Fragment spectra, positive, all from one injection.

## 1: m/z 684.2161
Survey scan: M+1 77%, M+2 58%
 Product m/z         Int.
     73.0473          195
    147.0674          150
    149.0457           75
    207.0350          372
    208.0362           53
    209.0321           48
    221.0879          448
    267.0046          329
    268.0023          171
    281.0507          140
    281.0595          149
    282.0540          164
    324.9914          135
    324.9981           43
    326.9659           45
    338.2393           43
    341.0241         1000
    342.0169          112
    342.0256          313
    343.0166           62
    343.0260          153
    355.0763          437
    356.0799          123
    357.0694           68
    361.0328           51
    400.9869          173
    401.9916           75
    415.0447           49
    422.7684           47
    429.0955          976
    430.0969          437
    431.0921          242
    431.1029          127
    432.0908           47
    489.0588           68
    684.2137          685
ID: Likely siloxane background ion. A better scan would help confirm this. (p = 0.93). Observed at 1.5 min. CE 15.

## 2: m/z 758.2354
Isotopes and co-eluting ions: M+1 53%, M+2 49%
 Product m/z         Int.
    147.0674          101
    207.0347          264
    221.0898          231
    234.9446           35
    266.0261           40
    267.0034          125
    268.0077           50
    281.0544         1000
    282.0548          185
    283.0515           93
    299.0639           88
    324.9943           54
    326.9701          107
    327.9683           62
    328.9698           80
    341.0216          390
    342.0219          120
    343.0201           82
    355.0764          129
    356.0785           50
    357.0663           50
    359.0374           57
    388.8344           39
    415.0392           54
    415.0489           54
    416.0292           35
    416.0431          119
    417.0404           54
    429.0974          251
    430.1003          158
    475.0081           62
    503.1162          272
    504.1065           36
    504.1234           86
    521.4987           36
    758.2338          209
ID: Tentative formulas, best first: C29H44NO22+, score 0.25. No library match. Observed at 1.5 min. CE 15.

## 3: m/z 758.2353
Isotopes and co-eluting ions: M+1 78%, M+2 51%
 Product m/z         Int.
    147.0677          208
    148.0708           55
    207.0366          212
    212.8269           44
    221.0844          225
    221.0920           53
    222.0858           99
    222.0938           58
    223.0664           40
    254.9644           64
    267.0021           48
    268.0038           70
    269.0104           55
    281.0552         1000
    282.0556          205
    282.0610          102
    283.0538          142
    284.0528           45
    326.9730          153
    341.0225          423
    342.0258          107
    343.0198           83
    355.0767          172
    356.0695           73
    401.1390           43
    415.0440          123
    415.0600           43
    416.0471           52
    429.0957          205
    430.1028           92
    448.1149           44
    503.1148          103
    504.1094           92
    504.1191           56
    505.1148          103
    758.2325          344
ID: Tentative formulas, best first: C47H36NO9+, score 0.23. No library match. Observed at 1.3 min. CE 15.

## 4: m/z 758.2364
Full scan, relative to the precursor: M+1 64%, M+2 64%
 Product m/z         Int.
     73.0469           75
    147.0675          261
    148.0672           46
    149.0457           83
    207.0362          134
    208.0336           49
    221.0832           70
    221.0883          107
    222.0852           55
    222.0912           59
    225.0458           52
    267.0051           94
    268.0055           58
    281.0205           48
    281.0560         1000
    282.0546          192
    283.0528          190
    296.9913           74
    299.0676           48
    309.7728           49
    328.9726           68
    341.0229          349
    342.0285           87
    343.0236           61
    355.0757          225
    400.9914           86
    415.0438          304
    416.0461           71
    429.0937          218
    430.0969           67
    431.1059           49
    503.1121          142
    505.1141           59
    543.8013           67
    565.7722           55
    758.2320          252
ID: Tentative formulas, best first: C29H44NO22+, score 0.25. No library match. Observed at 1.5 min. CE 15.

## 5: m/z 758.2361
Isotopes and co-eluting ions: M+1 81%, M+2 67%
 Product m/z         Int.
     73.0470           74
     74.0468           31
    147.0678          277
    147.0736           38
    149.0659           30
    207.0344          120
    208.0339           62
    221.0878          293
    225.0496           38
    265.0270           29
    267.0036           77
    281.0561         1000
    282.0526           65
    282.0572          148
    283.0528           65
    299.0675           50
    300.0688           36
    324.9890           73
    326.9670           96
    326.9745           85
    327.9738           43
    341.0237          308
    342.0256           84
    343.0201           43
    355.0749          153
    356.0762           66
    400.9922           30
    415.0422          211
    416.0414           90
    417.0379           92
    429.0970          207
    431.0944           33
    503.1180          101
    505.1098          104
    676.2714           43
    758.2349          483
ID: No confident formula. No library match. Observed at 1.4 min. CE 15.

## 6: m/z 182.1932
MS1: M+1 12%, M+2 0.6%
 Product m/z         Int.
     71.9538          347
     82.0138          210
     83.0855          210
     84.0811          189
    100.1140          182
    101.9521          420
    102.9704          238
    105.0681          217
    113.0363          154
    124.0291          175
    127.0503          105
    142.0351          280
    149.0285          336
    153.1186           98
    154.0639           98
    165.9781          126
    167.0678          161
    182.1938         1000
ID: No confident formula. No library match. Observed at 1.5 min. CE 15.

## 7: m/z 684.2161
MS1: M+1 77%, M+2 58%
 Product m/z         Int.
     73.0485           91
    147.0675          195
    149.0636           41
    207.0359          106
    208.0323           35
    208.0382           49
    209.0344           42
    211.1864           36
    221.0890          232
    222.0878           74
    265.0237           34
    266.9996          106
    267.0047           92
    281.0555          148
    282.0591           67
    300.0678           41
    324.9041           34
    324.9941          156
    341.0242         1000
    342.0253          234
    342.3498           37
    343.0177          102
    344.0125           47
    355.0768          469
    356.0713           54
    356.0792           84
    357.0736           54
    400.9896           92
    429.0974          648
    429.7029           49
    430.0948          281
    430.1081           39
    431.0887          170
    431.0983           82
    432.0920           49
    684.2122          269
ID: Likely siloxane background ion. A better scan would help confirm this. (p = 0.93). Observed at 1.5 min. CE 15.

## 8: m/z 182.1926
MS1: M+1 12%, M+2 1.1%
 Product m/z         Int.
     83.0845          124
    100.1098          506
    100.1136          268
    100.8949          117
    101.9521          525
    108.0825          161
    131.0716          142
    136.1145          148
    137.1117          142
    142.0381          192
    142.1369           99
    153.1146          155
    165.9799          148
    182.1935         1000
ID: No confident formula. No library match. Observed at 1.3 min. CE 15.

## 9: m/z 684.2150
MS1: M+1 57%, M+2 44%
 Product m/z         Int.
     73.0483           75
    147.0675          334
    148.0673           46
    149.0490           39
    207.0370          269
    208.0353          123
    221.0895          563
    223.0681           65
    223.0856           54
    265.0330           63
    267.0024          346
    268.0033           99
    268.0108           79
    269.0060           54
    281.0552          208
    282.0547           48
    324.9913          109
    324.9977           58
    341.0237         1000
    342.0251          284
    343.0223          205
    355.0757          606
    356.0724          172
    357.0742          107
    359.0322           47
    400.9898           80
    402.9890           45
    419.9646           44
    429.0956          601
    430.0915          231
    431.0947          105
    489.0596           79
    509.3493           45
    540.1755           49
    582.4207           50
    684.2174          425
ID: Likely siloxane background ion. A better scan would help confirm this. (p = 0.93). Observed at 1.4 min. CE 15.

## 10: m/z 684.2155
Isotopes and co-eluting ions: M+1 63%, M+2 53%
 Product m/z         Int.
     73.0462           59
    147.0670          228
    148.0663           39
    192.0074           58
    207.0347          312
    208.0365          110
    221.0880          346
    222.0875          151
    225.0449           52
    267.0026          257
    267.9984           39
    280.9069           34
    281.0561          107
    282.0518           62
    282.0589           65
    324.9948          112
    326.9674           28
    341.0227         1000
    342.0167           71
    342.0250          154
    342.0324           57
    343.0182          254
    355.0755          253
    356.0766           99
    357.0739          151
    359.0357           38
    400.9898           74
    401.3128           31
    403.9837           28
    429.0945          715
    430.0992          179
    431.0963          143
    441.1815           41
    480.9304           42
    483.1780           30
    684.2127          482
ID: Likely siloxane background ion. A better scan would help confirm this. (p = 0.93). Observed at 1.6 min. CE 15.

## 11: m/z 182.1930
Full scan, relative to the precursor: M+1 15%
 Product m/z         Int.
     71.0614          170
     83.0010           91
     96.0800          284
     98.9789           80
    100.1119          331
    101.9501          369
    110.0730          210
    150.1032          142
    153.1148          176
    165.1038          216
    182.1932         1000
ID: No confident formula. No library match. Observed at 1.4 min. CE 15.

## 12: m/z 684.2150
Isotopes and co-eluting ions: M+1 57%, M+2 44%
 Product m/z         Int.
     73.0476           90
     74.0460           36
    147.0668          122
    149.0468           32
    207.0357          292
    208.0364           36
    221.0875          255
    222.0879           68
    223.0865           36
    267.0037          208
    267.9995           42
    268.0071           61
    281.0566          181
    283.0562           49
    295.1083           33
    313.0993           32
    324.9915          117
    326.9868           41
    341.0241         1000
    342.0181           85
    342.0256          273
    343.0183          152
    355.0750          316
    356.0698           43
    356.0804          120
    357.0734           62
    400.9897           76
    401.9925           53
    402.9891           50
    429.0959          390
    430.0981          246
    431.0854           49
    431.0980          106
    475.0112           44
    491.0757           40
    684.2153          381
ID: Likely siloxane background ion. A better scan would help confirm this. (p = 0.93). Observed at 1.4 min. CE 15.

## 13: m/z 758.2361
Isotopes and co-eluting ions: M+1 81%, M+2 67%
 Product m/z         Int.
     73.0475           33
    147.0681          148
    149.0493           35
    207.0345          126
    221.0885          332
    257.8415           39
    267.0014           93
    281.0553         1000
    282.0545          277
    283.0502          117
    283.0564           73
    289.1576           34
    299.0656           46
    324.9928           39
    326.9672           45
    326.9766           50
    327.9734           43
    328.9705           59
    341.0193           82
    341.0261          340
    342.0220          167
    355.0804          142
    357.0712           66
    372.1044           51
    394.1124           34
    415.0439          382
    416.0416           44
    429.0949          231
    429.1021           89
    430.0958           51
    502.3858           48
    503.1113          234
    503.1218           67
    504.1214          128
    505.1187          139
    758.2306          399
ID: Tentative formulas, best first: C47H36NO9+, score 0.27. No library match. Observed at 1.4 min. CE 15.

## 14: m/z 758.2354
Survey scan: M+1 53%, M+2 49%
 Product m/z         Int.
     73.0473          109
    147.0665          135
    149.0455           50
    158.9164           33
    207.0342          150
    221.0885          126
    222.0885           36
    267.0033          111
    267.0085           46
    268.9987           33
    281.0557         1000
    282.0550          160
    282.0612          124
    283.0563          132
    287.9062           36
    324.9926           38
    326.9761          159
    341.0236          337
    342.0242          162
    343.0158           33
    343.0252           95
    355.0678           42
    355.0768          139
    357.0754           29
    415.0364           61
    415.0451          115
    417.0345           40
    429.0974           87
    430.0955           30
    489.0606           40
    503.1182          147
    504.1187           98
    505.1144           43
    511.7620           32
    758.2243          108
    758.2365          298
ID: Tentative formulas, best first: C29H44NO22+, score 0.23. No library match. Observed at 1.6 min. CE 15.

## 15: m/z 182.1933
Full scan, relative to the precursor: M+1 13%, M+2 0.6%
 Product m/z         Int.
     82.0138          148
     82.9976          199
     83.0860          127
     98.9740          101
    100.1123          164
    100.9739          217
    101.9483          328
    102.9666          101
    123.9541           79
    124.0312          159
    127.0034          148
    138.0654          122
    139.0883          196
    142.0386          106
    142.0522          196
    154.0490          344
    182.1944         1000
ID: No confident formula. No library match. Observed at 1.4 min. CE 15.

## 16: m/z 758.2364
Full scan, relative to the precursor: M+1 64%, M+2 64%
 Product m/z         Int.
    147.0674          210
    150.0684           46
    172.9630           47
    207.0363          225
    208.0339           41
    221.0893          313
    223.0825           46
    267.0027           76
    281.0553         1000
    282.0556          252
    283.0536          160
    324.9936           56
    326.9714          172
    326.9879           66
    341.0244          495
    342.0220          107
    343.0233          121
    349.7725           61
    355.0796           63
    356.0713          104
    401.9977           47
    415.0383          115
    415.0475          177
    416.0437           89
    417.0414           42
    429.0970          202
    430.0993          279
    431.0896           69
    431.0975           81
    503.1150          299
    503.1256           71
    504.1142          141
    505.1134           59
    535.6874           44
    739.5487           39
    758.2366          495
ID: Tentative formulas, best first: C29H44NO22+, score 0.25. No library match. Observed at 1.5 min. CE 15.

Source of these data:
Instrument: Waters SYNAPT G2-S
